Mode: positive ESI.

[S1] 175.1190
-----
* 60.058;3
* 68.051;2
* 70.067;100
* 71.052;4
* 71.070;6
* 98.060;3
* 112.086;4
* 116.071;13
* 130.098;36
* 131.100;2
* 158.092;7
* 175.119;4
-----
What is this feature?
Composition C6H15N4O2+; not identified further. A better scan would help confirm this. Some main peaks are unassigned, so the spectrum may be mixed. tR 0.2 min.

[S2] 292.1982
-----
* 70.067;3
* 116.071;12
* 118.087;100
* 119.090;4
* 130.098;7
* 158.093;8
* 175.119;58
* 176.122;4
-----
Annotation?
Candidate ion formulas, none certain: C11H26N5O4+ (score 0.65, explains 84%). The first would be C11H25N5O4 as [M+H]+. Assuming C11H26N5O4+: peaks explained: 175.119 C6H15N4O2+, 158.093 C6H12N3O2+, 130.098 C5H12N3O+, 118.087 C5H12NO2+, 116.071 C5H10NO2+. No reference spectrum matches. tR 0.2 min.

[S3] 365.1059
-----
* 138.054;2
* 152.058;3
* 159.051;1
* 160.035;1
* 175.124;1
* 177.063;2
* 185.044;1
* 191.040;9
* 192.041;1
* 203.052;38 <C6H12NaO6+>
* 204.056;2
* 219.082;9
* 220.088;1
* 221.062;1
* 247.137;1
* 365.105;100 <precursor>
-----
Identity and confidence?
Ion C12H22NaO11+, likely [M+Na]+ of C12H22O11; structure open. Class: Organooxygen compounds. tR 0.3 min.

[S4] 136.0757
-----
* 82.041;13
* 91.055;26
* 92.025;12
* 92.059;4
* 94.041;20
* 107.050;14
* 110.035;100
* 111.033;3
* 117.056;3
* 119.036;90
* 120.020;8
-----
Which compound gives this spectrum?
Tentative composition C8H10NO+. A better scan would help confirm this. tR 0.3 min.

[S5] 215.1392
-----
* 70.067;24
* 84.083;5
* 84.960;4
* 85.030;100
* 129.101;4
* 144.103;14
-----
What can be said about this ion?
Composition C10H19N2O3+; not identified further. A better scan would help confirm this. tR 0.4 min.

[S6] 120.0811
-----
* 65.040;6
* 77.041;15
* 78.043;3
* 81.035;4
* 91.055;36 <C7H7+ (loss of CH3N)>
* 92.057;4
* 93.069;5
* 95.049;9
* 102.048;11
* 103.054;100 <C8H7+ (loss of NH3)>
* 104.059;5
* 105.045;18
* 117.058;4
* 118.065;11
* 120.080;19 <precursor>
-----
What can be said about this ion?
Composition C8H10N+; not identified further. A better scan would help confirm this. tR 0.5 min.

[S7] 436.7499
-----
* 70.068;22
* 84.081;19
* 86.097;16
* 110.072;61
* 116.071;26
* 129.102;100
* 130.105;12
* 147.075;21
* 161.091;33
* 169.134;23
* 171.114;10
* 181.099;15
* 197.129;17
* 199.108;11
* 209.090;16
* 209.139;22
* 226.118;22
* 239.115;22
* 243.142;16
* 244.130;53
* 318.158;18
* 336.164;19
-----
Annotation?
By mass alone: 169.134 C9H17N2O+, 129.102 C6H13N2O+, 116.071 C5H10NO2+, 84.081 C5H10N+. Possible markers: 84.081 (lysine or pipecolate immonium). No confident formula. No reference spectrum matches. tR 3.3 min.

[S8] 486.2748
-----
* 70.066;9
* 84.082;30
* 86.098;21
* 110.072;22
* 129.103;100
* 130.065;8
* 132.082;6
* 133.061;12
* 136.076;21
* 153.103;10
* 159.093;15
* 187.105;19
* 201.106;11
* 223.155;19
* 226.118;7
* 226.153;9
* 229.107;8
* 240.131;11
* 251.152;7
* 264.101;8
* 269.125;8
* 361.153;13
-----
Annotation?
By mass alone: 159.093 C10H11N2+, 153.103 C8H13N2O+, 132.082 C9H10N+, 130.065 C9H8N+, 129.103 C6H13N2O+. Possible markers: 159.093 (tryptophan immonium). No confident formula. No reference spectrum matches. tR 3.6 min.

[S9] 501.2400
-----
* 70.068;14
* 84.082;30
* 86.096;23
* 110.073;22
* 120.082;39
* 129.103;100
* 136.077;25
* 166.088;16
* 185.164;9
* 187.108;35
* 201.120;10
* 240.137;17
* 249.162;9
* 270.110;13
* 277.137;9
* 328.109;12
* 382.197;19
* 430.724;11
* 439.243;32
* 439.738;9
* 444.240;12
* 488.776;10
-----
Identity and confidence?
By mass alone: 129.103 C6H13N2O+, 120.082 C8H10N+, 86.096 C5H12N+. Possible markers: 120.082 (phenylalanine immonium), 86.096 (leucine or isoleucine immonium). No confident formula. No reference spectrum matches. tR 3.6 min.

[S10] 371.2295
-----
* 70.067;8
* 84.081;18 <C5H10N+>
* 86.098;11 <C5H12N+>
* 102.055;31 <C4H8NO2+>
* 110.069;4
* 129.102;100 <C6H13N2O+>
* 130.105;7
* 155.080;9
* 173.092;41 <C7H13N2O3+>
* 174.096;4
* 197.127;5
* 197.169;4
* 201.087;17 <C8H13N2O4+>
* 203.141;5
* 215.139;5 <C10H19N2O3+>
* 224.176;4 <C12H22N3O+>
* 226.154;41
* 227.159;7
* 242.188;5
* 270.182;6 <C13H24N3O3+>
* 331.236;10
* 339.240;17
-----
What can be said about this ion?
Tentative composition C17H31N4O5+. tR 3.6 min.

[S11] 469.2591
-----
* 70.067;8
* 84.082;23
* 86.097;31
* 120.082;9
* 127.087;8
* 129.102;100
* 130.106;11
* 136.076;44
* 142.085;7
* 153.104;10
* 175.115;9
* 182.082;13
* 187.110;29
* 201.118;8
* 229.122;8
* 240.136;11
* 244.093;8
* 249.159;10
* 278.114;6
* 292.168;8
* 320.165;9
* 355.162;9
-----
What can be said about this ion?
By mass alone: 136.076 C8H10NO+, 127.087 C6H11N2O+. Possible markers: 136.076 (tyrosine immonium). No confident formula. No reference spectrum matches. tR 3.7 min.

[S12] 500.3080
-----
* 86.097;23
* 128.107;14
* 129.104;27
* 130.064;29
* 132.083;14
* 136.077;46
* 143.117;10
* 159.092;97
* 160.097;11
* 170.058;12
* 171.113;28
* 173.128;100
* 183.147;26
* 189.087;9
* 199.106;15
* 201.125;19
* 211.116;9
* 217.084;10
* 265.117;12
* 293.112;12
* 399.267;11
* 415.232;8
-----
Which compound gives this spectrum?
By mass alone: 171.113 C8H15N2O2+, 159.092 C10H11N2+, 86.097 C5H12N+. Possible markers: 159.092 (tryptophan immonium), 86.097 (leucine or isoleucine immonium). No confident formula. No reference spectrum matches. tR 3.8 min.

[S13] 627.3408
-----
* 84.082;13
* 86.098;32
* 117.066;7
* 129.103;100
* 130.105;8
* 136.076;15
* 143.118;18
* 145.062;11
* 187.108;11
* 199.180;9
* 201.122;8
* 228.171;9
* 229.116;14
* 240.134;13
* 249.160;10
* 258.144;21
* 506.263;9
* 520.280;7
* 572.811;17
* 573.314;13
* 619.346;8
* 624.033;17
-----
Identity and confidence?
By mass alone: 145.062 C5H9N2O3+, 143.118 C7H15N2O+, 129.103 C6H13N2O+, 117.066 C4H9N2O2+. No confident formula. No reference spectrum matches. tR 4.0 min.

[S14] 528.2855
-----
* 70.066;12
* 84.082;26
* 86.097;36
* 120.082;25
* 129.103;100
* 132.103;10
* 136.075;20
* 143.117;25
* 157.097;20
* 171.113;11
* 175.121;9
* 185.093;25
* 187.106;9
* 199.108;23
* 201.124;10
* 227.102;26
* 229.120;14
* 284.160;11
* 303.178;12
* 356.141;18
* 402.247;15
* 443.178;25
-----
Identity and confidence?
By mass alone: 171.113 C8H15N2O2+, 157.097 C7H13N2O2+, 129.103 C6H13N2O+, 120.082 C8H10N+, 86.097 C5H12N+, 70.066 C4H8N+. Possible markers: 120.082 (phenylalanine immonium), 86.097 (leucine or isoleucine immonium). No confident formula. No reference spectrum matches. tR 4.0 min.

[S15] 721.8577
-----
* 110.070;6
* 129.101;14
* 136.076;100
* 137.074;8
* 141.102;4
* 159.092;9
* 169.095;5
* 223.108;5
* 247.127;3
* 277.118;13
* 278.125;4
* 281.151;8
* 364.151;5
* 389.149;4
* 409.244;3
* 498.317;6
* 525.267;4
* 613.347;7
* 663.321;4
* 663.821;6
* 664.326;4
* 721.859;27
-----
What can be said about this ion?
By mass alone: 159.092 C10H11N2+, 136.076 C8H10NO+. Possible markers: 136.076 (tyrosine immonium). No confident formula. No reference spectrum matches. tR 4.0 min.

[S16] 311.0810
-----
* 92.050;7 <C6H6N+ (*c1ccc(N)cc1)>
* 108.045;36 <C6H6NO+>
* 127.047;6
* 141.053;5
* 154.060;13
* 155.066;7
* 156.012;39 <C6H6NO2S+ (*S(=O)(=O)c1ccc(N)cc1)>
* 156.076;100 <C6H10N3O2+ (*Nc1cc(OC)nc(OC)n1)>
* 157.016;3
* 157.050;4
* 157.080;10
* 158.005;2
* 173.059;6
* 218.022;10
* 230.080;4
* 245.105;8 <C12H13N4O2+ (loss of H2O2S)>
* 311.080;19 <precursor>
-----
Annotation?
Likely Sulfadimethoxine, COc1cc(NS(=O)(=O)c2ccc(N)cc2)nc(OC)n1 (C12H14N4O4S, [M+H]+). Class: Benzene and substituted derivatives. tR 4.4 min.
Structure candidates for C12H14N4O4S [M+H]+, most likely first: Sulfadimethoxine, COc1cc(NS(=O)(=O)c2ccc(N)cc2)nc(OC)n1 79%; sulphamoprine, COc1cc(OC)nc(NS(=O)(=O)c2ccc(N)cc2)n1 9%; Sulfadoxine, COc1ncnc(NS(=O)(=O)c2ccc(N)cc2)c1OC 5%; other 7%

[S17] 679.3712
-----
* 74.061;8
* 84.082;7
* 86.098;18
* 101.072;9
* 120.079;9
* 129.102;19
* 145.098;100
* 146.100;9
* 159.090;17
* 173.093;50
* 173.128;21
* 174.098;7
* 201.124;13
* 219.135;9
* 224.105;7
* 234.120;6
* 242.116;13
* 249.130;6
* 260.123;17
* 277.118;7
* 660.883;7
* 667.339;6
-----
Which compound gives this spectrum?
By mass alone: 145.098 C6H13N2O2+, 129.102 C6H13N2O+, 74.061 C3H8NO+. No confident formula. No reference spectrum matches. tR 4.6 min.

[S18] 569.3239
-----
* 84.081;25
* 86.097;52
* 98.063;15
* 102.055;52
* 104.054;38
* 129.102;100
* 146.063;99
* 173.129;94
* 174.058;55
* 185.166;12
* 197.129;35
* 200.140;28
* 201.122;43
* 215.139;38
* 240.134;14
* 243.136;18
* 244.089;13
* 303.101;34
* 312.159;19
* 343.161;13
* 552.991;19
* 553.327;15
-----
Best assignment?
By mass alone: 102.055 C4H8NO2+, 84.081 C5H10N+. Possible markers: 84.081 (lysine or pipecolate immonium). No confident formula. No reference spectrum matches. tR 4.7 min.

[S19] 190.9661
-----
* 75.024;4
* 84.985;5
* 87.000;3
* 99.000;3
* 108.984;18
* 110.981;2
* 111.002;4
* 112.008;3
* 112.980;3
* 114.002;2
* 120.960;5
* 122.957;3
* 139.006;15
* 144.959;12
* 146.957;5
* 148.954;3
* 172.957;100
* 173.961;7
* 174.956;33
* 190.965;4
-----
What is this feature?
Ion C7H5Cl2O2+, likely [M+H]+ of C7H4Cl2O2; structure open. tR 4.9 min.

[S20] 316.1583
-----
* 67.057;5
* 79.056;11
* 81.070;9 <C6H9+>
* 85.028;4
* 91.055;4
* 93.070;19 <C7H9+>
* 95.087;10 <C7H11+>
* 107.049;5 <C7H7O+>
* 107.087;17
* 109.101;6 <C8H13+>
* 112.075;9 <C6H10NO+>
* 121.099;4
* 122.024;6 <C6H4NO2+>
* 125.083;4
* 140.037;100 <C3H10NO3S+>
* 149.129;6
* 162.019;36
* 164.018;7 <C8H6NOS+>
* 210.186;40 <C13H24NO+>
* 211.189;11
-----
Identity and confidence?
Tentative composition C15H26NO4S+. tR 5.0 min.

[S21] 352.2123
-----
* 70.067;9
* 107.087;4
* 109.101;10 <C8H13+>
* 116.071;20 <C5H10NO2+>
* 133.103;4
* 137.097;5 <C9H13O+>
* 149.133;17 <C11H17+>
* 151.149;8 <C11H19+>
* 167.142;7
* 177.129;9 <C12H17O+>
* 191.143;13 <C13H19O+>
* 195.137;21 <C12H19O2+>
* 291.179;4
* 306.206;100 <C18H28NO3+ (loss of CH2O2)>
* 307.210;16
* 334.204;6
-----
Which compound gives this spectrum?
Ion C19H30NO5+, likely [M+H]+ of C19H29NO5; structure open. Class: Carboxylic acids and derivatives. tR 5.3 min.

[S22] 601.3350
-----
* 98.985;4 <H4O4P+>
* 109.103;2
* 155.010;14 <C3H8O5P+>
* 173.022;4 <C3H10O6P+>
* 261.038;4
* 267.270;3
* 335.073;4
* 341.305;100 <C21H41O3+>
* 342.309;28
* 343.312;2
-----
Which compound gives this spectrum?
Likely the lipid LPI 18:0 (C27H53O12P, [M+H]+). tR 7.4 min.

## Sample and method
Source given for the study: food metagenome
MS platform: maXis
This injection: material: Shrimp_cooked_NS_as_to_cooking_method; method: C18 reverse phase UHPLC, ESI positive, Bruker maXis impact HD; extract: ethanol-water (19:1); setting: solid material, frozen
Title: GFOP - Food - Beverage - Data set 1
Accession: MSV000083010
